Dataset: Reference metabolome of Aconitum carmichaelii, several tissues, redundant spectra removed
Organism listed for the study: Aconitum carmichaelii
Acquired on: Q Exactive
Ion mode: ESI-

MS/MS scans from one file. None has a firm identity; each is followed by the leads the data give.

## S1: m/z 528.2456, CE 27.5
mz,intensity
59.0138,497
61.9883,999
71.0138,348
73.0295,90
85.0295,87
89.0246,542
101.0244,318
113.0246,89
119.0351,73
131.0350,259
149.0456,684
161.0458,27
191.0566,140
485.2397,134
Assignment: Tentative composition C25H38NO11-. Confidence 0.81.
Peak formulas, by exact mass: 59.0138 C2H3O2-; 71.0138 C3H3O2-; 73.0295 C3H5O2-; 85.0295 C4H5O2-; 89.0246 C3H5O3-; 101.0244 C4H5O3-; 113.0246 C5H5O3-; 119.0351 C4H7O4-; 131.0350 C5H7O4-; 149.0456 C5H9O5-; 191.0566 C7H11O6-; 485.2397 C24H37O10- loss of HNCO

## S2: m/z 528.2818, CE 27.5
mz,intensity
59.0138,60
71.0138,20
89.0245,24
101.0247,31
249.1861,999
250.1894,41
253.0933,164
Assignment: Ranked ion formulas (unconfirmed): C26H42NO10- (score 0.89, explains 89%). Under C26H42NO10-: main product ions: 253.0933 C9H17O8-, 249.1861 C16H25O2-, 59.0138 C2H3O2-.

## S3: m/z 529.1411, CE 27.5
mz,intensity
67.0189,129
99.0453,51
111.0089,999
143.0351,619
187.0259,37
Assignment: By mass alone: 111.0089 C5H3O3-, 99.0453 C5H7O2-, 67.0189 C4H3O-.
